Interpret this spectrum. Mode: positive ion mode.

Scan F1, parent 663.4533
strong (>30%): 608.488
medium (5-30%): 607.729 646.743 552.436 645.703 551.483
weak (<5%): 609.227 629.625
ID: Composition C42H64O4P+; not identified further. This scan alone may not settle the call. Some main peaks are unassigned, so the spectrum may be mixed. Eluted at 32.2 min.

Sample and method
Source given for the study: soil microbial community
Instrument: LTQ Orbitrap Velos Pro
Time: 10 min after wet-up
Treatment: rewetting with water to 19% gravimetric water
Material: arid grassland soil
Method: LC-MS/MS positive mode, reversed-phase lipidomics
Study: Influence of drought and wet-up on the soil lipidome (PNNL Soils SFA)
